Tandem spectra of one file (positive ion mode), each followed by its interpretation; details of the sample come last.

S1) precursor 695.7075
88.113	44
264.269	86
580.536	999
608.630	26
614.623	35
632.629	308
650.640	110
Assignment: Reads as inorganic or metal-containing ion. A better scan would help confirm this. Confidence 0.78. It comes off at 8.9 min.

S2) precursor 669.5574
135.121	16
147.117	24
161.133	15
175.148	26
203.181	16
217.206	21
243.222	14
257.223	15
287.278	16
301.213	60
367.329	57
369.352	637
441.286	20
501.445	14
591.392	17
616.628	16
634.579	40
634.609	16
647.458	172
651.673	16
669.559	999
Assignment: C47H73O2+; most likely C47H72O2 as [M+H]+. No structure assigned. A better scan would help confirm this. Confidence 0.72. It comes off at 8.9 min.
Ranked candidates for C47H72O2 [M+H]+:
- CC(C=CC1=C(C)CCCC1(C)C)=CC=CC(C)=CC(=O)OC1CCC2(C)C(=CCC3C2CCC2(C)C(C(C)CCCC(C)C)CCC32)C1 0.18
- CC(C=CC1=C(C)CCCC1(C)C)=CC=CC(C)=CC(=O)OC1CCC2(C)C(=CCC3C4CC(C(C)CCCC(C)C)CC4(C)CCC32)C1 0.08
- not listed 0.74
Peak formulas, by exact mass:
- 175.148 C13H19+
- 369.352 C27H45+
- 669.559 C47H73O2+ precursor

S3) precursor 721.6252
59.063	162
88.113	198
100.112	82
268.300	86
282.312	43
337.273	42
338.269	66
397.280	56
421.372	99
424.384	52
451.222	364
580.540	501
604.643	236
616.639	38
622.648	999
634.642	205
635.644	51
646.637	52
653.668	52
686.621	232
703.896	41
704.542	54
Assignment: Tentative composition C47H81N2O3+. This ion alone may not settle the call. It comes off at 9.0 min.

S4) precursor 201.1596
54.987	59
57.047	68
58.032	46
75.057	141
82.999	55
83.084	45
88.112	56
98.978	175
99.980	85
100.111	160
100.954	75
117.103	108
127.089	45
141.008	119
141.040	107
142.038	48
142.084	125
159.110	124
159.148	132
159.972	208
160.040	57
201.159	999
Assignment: Tentative composition C10H21N2O2+. It comes off at 9.5 min.

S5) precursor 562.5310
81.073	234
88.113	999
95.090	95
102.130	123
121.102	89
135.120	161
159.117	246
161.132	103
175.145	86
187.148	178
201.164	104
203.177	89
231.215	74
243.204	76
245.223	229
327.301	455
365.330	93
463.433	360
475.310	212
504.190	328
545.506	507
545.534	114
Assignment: Mass differences fit NH3 to 545.506. Tentative formulas, best first: C35H68N3O2+, score 0.61. Assuming C35H68N3O2+: fragments: 545.506 C35H65N2O2+, 327.301 C19H39N2O2+, 245.223 C13H29N2O2+, 203.177 C10H23N2O2+, 201.164 C15H21+, 187.148 C14H19+, 175.145 C8H19N2O2+, 161.132 C12H17+, 159.117 C12H15+, 121.102 C9H13+, 88.113 C5H14N+. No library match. It comes off at 9.7 min.

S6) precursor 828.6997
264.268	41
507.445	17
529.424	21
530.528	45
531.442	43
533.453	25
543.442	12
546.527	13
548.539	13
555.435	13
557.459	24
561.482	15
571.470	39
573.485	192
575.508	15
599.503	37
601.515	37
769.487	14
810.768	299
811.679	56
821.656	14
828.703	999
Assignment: Tentative composition C52H94NO6+. Confidence 0.87. It comes off at 9.7 min.
Peak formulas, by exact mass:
- 264.268 C18H34N+
- 529.424 C34H57O4+
- 530.528 C36H68NO+
- 531.442 C34H59O4+
- 543.442 C35H59O4+
- 546.527 C36H68NO2+
- 548.539 C36H70NO2+
- 557.459 C36H61O4+
- 571.470 C37H63O4+
- 573.485 C37H65O4+
- 575.508 C37H67O4+
- 599.503 C39H67O4+
- 811.679 C52H91O6+ (NH3 lost)
- 828.703 C52H94NO6+ precursor

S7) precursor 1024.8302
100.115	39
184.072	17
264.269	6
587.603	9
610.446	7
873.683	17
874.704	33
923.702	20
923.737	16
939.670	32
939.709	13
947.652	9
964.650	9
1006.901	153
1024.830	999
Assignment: Tentative composition C65H111NNaO6+. This ion alone may not settle the call. It comes off at 9.8 min.

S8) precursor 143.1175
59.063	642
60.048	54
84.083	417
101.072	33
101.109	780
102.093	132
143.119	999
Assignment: Tentative composition C7H15N2O+. This spectrum alone may not be enough to confirm it. It comes off at 9.8 min.

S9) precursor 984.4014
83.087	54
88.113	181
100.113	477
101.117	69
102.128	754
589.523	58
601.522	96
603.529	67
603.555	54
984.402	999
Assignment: Fragments with one fitting formula: 102.128 C6H16N+, 88.113 C5H14N+. Formula: undetermined. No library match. It comes off at 10.4 min.

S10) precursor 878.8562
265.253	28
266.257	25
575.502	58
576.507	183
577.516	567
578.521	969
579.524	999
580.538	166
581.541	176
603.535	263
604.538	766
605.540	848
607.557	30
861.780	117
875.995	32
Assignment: Tentative composition C56H112NO5+. It comes off at 10.6 min.

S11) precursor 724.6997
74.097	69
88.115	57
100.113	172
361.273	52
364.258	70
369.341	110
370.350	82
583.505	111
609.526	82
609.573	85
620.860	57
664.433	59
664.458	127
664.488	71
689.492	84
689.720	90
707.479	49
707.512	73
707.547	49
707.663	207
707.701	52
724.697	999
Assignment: Fragments with one fitting formula: 100.113 C6H14N+, 74.097 C4H12N+. Formula: undetermined. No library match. It comes off at 11.0 min.

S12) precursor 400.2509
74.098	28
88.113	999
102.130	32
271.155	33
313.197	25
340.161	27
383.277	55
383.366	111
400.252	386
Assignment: Fragments with one fitting formula: 88.113 C5H14N+. Tentative formulas, best first: C21H38NO4S+, score 0.09. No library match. It comes off at 11.1 min.

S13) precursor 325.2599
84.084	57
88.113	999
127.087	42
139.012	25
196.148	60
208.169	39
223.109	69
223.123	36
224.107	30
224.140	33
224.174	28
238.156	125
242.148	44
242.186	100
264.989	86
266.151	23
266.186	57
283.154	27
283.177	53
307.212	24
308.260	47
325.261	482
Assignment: Fragments with one fitting formula: 88.113 C5H14N+. Tentative formulas, best first: C17H33N4O2+, score 0.12. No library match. It comes off at 11.3 min.

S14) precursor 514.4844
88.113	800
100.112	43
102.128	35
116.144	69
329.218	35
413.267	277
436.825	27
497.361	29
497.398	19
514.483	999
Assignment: Fragments with one fitting formula: 116.144 C7H18N+, 100.112 C6H14N+, 88.113 C5H14N+. Formula: undetermined. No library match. It comes off at 11.5 min.

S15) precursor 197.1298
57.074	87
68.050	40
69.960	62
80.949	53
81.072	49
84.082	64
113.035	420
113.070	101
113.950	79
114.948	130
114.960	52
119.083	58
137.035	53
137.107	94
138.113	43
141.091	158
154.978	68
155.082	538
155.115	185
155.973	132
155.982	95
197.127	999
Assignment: Mass differences fit C6H6 to 119.083. Fragments with one fitting formula: 137.107 C8H13N2+, 84.082 C5H10N+, 68.050 C4H6N+. Formula: undetermined. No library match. It comes off at 11.5 min.

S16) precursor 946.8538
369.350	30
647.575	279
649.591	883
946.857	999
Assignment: Tentative composition C63H112NO4+. Confidence 0.64. It comes off at 11.5 min.
Ranked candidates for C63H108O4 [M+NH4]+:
- CCCCCC=CCC=CCCCCCCCC(=O)OC(CC=CCCCCCCCC(=O)OC1CCC2(C)C(=CCC3C2CCC2(C)C(C(C)CCCC(C)C)CCC32)C1)CCCCCC (in silico) 0.20
- not listed 0.80
Peak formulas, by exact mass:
- 647.575 C45H75O2+
- 649.591 C45H77O2+
- 946.857 C63H112NO4+ precursor

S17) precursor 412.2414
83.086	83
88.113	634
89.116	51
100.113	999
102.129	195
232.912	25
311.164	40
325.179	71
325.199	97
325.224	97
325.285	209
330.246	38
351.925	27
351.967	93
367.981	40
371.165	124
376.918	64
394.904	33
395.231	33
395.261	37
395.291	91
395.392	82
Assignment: Fragments with one fitting formula: 102.129 C6H16N+, 100.113 C6H14N+, 83.086 C6H11+. Formula: undetermined. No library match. It comes off at 12.7 min.

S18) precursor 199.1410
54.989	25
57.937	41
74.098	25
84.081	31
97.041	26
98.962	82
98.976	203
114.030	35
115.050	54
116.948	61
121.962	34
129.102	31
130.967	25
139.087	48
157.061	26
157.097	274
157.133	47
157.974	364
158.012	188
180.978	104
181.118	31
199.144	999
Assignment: Formula: undetermined. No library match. It comes off at 13.4 min.

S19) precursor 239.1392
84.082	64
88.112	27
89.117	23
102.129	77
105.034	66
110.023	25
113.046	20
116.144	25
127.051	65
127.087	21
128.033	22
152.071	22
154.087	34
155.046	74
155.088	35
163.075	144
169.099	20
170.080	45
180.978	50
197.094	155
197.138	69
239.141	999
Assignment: Fragments with one fitting formula: 154.087 C8H12NO2+, 152.071 C8H10NO2+, 116.144 C7H18N+, 110.023 C5H4NO2+, 102.129 C6H16N+, 88.112 C5H14N+. Formula: undetermined. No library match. It comes off at 13.9 min.

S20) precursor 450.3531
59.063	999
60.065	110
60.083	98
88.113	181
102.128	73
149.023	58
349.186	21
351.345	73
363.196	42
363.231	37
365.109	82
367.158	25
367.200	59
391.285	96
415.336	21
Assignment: Fragments with one fitting formula: 102.128 C6H16N+, 88.113 C5H14N+. Formula: undetermined. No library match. It comes off at 14.1 min.

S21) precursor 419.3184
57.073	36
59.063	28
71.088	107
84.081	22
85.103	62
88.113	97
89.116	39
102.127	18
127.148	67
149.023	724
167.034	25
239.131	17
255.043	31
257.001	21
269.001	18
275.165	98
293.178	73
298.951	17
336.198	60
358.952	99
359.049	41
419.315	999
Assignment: Fragments with one fitting formula: 127.148 C9H19+, 88.113 C5H14N+. Formula: undetermined. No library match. It comes off at 15.7 min.

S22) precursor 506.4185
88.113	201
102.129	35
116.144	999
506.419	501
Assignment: Tentative formulas, best first: C31H56NO4+, score 0.75. Assuming C31H56NO4+: assigned ions: 116.144 C7H18N+, 88.113 C5H14N+. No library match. It comes off at 15.9 min.

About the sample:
Source: Homo sapiens
Clinical group: healthy control
Material: plasma
Treatment: peak exercise
Method: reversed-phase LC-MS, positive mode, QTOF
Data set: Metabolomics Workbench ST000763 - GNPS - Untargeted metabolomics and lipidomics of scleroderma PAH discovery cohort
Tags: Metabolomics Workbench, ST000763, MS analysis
